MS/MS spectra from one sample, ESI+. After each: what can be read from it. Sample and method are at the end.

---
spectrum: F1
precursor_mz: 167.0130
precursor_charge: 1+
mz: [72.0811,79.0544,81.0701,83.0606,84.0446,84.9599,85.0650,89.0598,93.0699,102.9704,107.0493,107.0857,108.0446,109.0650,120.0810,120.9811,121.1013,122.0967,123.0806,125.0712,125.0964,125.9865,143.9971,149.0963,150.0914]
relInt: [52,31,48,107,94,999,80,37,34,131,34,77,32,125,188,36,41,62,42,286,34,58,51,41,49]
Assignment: Reads as calcium adduct ion (CaC5H7N2O2+). A better scan would help confirm this. Observed at 1.1 min.

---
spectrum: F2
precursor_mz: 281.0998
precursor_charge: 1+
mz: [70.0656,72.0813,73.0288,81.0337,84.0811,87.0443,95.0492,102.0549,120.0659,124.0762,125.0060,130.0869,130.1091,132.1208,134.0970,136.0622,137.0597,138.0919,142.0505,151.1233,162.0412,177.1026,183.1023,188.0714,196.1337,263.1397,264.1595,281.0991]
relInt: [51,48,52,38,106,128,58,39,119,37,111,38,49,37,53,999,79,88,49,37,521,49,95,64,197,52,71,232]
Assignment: Tentatively 3-hydroxy-2-(7H-purin-6-ylcarbamoylamino)butanoic acid, CC(O)C(NC(=O)Nc1ncnc2nc[nH]c12)C(=O)O (C10H12N6O4, [M+H]+). A better scan would help confirm this. Observed at 1.1 min.
Peak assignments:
70.0656 = C4H8N+
72.0813 = C4H10N+
73.0288 = C3H5O2+
84.0811 = C5H10N+
87.0443 = C4H7O2+
95.0492 = C6H7O+
120.0659 = C4H10NO3+
136.0622 = C5H6N5+
142.0505 = C6H8NO3+
162.0412 = C6H4N5O+
281.0991 = C10H13N6O4+ (precursor)
Candidates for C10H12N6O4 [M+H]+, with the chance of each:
0.56 3-hydroxy-2-(7H-purin-6-ylcarbamoylamino)butanoic acid, CC(O)C(NC(=O)Nc1ncnc2nc[nH]c12)C(=O)O
0.44 other

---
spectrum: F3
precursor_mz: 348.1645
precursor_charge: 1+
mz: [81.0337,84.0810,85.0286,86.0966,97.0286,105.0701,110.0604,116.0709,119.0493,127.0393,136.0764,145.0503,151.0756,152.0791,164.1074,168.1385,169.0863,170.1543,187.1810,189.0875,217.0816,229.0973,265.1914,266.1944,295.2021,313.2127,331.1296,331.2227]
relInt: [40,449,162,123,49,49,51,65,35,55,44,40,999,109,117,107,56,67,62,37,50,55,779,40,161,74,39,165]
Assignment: Best ion formula, uncertain: C15H26NO8+. A better scan would help confirm this. Observed at 1.1 min.
Peak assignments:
81.0337 = C5H5O+
85.0286 = C4H5O2+
97.0286 = C5H5O2+
105.0701 = C8H9+
127.0393 = C6H7O3+
145.0503 = C6H9O4+
151.0756 = C9H11O2+
164.1074 = C10H14NO+
168.1385 = C10H18NO+
169.0863 = C9H13O3+
170.1543 = C10H20NO+

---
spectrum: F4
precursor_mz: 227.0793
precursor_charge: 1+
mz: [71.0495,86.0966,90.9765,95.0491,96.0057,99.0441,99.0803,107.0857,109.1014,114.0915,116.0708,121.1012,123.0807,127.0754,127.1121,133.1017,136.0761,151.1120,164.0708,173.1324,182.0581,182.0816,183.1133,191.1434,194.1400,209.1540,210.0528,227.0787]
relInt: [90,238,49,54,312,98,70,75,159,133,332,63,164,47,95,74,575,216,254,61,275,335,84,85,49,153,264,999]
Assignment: [M+Na]+ of C11H12N2O2; a weak lead is Tryptophan, NC(Cc1c[nH]c2ccccc12)C(=O)O or something close to it. A better scan would help confirm this. Observed at 1.1 min.
Peak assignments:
71.0495 = C4H7O+
95.0491 = C6H7O+
96.0057 = C2H3NNaO2+
99.0441 = C5H7O2+
107.0857 = C8H11+
116.0708 = C5H10NO2+
123.0807 = C8H11O+
127.0754 = C7H11O2+
136.0761 = C8H10NO+
164.0708 = C9H10NO2+
182.0581 = C10H9NNaO+
182.0816 = C10H11N2Na+•
210.0528 = C11H9NNaO2+
227.0787 = C11H12N2NaO2+ (precursor)
Candidates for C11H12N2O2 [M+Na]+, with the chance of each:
0.36 Tryptophan, NC(Cc1c[nH]c2ccccc12)C(=O)O
0.64 other

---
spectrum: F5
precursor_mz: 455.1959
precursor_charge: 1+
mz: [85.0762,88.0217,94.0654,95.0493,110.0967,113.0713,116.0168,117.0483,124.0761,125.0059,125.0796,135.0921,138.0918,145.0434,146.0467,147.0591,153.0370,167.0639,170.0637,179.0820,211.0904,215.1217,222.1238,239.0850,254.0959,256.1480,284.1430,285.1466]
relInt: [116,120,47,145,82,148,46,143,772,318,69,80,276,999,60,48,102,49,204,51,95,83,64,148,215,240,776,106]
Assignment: By mass alone: 138.0918 C8H12NO+, 135.0921 C8H11N2+, 124.0761 C7H10NO+, 113.0713 C5H9N2O+, 110.0967 C7H12N+, 95.0493 C6H7O+, 85.0762 C4H9N2+. Formula candidates: C20H31N4O6S+ (100% of fragment height). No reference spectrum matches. Observed at 1.1 min.

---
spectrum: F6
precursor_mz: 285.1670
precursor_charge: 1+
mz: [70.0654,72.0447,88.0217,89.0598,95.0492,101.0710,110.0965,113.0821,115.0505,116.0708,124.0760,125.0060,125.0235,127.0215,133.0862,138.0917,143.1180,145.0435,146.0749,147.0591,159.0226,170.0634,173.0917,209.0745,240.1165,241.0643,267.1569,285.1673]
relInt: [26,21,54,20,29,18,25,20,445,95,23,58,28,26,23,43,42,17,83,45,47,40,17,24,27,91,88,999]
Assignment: Precursor loses H2O to 267.1569. By mass alone: 138.0917 C8H12NO+, 133.0862 C6H13O3+, 124.0760 C7H10NO+, 110.0965 C7H12N+, 70.0654 C4H8N+. Formula candidates: C10H25N2O7+ (53% of fragment height). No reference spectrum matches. Observed at 1.1 min.

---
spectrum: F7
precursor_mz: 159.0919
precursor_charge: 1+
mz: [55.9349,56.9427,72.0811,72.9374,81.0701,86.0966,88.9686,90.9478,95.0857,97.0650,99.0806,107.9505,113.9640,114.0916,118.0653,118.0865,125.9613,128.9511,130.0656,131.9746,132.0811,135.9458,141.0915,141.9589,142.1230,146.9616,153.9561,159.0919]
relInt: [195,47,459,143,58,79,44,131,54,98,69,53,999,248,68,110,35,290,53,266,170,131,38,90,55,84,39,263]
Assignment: Best ion formula, uncertain: C10H11N2+. Some main peaks are unassigned, so the spectrum may be mixed. Observed at 1.1 min.

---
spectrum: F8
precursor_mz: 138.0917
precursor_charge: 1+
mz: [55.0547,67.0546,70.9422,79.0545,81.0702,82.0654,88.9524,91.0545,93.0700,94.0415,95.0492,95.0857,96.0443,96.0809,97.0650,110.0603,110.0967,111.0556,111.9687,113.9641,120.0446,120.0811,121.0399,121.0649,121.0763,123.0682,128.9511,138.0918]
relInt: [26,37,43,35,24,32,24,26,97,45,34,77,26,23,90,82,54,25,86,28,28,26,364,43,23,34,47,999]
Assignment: Best ion formula, uncertain: C8H12NO+. Observed at 1.2 min.

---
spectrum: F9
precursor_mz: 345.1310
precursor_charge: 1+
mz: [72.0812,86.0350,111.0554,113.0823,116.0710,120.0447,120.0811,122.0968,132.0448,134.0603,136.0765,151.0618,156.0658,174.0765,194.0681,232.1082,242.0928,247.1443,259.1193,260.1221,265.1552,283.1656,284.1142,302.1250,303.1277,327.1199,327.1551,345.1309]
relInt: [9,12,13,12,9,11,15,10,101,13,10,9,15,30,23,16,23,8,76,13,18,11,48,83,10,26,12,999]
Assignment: Best ion formula, uncertain: C15H17N6O4+. Observed at 1.2 min.
Peak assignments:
72.0812 = C4H10N+
111.0554 = C5H7N2O+
113.0823 = C4H9N4+
116.0710 = C5H10NO2+
120.0447 = C7H6NO+
120.0811 = C8H10N+
122.0968 = C8H12N+
132.0448 = C8H6NO+
134.0603 = C8H8NO+
136.0765 = C8H10NO+
151.0618 = C6H7N4O+
156.0658 = C7H10NO3+
174.0765 = C7H12NO4+
194.0681 = C7H8N5O2+
232.1082 = C12H14N3O2+
242.0928 = C13H12N3O2+
259.1193 = C13H15N4O2+
284.1142 = C14H14N5O2+
302.1250 = C14H16N5O3+
327.1199 = C15H15N6O3+
345.1309 = C15H17N6O4+ (precursor)

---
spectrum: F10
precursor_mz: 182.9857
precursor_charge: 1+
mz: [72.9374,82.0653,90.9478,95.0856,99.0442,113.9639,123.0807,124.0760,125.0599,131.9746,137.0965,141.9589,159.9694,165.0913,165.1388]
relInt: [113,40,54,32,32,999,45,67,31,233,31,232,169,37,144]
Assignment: Reads as inorganic or metal-containing ion. Observed at 1.2 min.

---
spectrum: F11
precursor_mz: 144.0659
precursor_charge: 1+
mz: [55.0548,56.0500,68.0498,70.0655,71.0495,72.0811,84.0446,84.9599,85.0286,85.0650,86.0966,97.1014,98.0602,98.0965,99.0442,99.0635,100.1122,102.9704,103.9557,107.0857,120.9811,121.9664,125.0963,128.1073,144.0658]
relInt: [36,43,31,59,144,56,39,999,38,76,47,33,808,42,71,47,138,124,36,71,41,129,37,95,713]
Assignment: Composition C6H10NO3+; not identified further. Another ion of the same compound would help confirm this. Observed at 1.2 min.

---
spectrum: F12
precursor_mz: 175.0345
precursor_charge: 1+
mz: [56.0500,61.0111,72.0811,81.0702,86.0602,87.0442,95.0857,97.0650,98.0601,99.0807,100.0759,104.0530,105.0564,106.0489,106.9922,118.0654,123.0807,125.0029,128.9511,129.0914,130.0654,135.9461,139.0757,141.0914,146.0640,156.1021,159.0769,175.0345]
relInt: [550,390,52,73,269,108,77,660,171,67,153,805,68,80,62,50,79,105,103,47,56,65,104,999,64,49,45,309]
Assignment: No formula scored well. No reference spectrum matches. Observed at 1.2 min.

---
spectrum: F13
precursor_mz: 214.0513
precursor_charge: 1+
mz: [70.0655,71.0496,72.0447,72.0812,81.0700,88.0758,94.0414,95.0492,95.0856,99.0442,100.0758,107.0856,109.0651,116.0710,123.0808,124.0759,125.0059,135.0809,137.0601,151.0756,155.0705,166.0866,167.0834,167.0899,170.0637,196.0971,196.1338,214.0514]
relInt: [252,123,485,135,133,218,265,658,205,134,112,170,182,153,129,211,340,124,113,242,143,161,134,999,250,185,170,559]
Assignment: Best ion formula, uncertain: C7H13NNaO3S+. Observed at 1.2 min.
Peak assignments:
70.0655 = C4H8N+
71.0496 = C4H7O+
72.0447 = C3H6NO+
72.0812 = C4H10N+
81.0700 = C6H9+
88.0758 = C4H10NO+
94.0414 = C6H6O+•
95.0492 = C6H7O+
95.0856 = C7H11+
99.0442 = C5H7O2+
100.0758 = C5H10NO+
109.0651 = C7H9O+
116.0710 = C5H10NO2+
124.0759 = C7H10NO+
125.0059 = C6H5OS+
214.0514 = C7H13NNaO3S+ (precursor)
Candidates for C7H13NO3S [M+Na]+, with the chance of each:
0.49 N-Acetyl-dl-penicillamine, CC(=O)NC(C(=O)O)C(C)(C)S
0.51 other

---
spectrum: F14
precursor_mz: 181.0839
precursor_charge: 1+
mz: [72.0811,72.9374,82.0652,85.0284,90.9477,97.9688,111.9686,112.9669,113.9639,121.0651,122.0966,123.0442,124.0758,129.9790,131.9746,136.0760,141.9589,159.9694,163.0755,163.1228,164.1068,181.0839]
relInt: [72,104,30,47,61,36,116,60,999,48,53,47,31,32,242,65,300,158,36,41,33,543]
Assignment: Composition C8H14NaO3+; not identified further. Another ion of the same compound would help confirm this. Some main peaks are unassigned, so the spectrum may be mixed. Observed at 1.2 min.

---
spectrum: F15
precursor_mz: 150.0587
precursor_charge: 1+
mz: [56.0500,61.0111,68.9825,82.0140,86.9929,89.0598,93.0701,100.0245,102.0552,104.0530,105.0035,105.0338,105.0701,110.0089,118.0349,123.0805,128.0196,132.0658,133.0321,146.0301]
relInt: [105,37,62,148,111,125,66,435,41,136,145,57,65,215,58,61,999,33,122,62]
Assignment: Best ion formula, uncertain: C5H12NO2S+. Possibly formed in the source. Some main peaks are unassigned, so the spectrum may be mixed. Observed at 1.2 min.

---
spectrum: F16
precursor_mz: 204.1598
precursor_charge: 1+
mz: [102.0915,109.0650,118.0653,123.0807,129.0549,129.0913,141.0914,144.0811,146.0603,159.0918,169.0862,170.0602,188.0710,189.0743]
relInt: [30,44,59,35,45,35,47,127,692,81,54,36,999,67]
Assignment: Best ion formula, uncertain: C10H22NO3+. This spectrum alone may not be enough to confirm it. Some main peaks are unassigned, so the spectrum may be mixed. Observed at 1.2 min.

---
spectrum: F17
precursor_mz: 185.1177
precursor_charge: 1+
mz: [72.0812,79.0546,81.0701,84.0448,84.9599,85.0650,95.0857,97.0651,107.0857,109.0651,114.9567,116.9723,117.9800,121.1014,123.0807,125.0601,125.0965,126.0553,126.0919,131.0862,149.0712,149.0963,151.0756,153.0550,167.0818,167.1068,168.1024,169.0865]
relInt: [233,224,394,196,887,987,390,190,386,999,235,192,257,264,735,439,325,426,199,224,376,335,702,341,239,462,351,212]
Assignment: Likely formula C10H16O3 ([M+H]+, ion C10H17O3+). Observed at 1.3 min.
Peak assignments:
79.0546 = C6H7+
81.0701 = C6H9+
85.0650 = C5H9O+
95.0857 = C7H11+
97.0651 = C6H9O+
107.0857 = C8H11+
109.0651 = C7H9O+
121.1014 = C9H13+
123.0807 = C8H11O+
125.0601 = C7H9O2+
125.0965 = C8H13O+
131.0862 = C10H11+
149.0963 = C10H13O+
151.0756 = C9H11O2+
167.1068 = C10H15O2+
169.0865 = C9H13O3+

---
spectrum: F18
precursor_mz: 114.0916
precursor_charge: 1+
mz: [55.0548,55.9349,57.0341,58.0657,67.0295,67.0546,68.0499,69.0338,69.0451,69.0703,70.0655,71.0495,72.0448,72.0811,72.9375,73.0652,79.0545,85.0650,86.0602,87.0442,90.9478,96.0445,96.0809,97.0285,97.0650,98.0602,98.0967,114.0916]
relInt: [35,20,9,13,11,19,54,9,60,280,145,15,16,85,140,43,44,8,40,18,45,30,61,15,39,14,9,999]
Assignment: Likely formula C6H11NO ([M+H]+, ion C6H12NO+). Observed at 1.3 min.
Peak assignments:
55.0548 = C4H7+
58.0657 = C3H8N+
67.0546 = C5H7+
68.0499 = C4H6N+
69.0703 = C5H9+
70.0655 = C4H8N+
72.0448 = C3H6NO+
72.0811 = C4H10N+
73.0652 = C4H9O+
79.0545 = C6H7+
86.0602 = C4H8NO+
96.0809 = C6H10N+
97.0650 = C6H9O+
98.0602 = C5H8NO+
114.0916 = C6H12NO+ (precursor)
Candidates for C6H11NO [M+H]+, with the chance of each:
0.26 Caprolactam, OC1=NCCCCC1
0.05 3-iminohexan-2-one, CCCC(=N)C(C)=O
0.69 other

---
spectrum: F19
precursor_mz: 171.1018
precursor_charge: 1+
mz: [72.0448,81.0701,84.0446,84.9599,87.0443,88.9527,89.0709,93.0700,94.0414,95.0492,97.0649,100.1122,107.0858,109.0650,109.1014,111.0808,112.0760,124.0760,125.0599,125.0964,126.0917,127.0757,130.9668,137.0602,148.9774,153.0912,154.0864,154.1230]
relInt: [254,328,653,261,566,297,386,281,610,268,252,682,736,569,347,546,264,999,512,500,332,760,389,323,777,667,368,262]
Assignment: Precursor loses H2O to 153.0912, C2H6O to 125.0599, C2H4O2 to 111.0808, CH2O2 + H2O to 107.0858. By mass alone: 127.0757 C7H11O2+, 126.0917 C7H12NO+, 125.0964 C8H13O+, 125.0599 C7H9O2+, 124.0760 C7H10NO+, 112.0760 C6H10NO+, 111.0808 C7H11O+, 109.1014 C8H13+, 109.0650 C7H9O+, 107.0858 C8H11+, 97.0649 C6H9O+, 95.0492 C6H7O+, 93.0700 C7H9+, 87.0443 C4H7O2+, 81.0701 C6H9+. No formula scored well. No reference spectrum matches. Observed at 1.3 min.

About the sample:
Source: Homo sapiens
MS platform: Q Exactive
Study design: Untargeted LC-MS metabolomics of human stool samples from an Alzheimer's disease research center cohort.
Material: stool
Dataset: U19 Stanford ADRC Samples
Tags: metabolomics, stool samples
MassIVE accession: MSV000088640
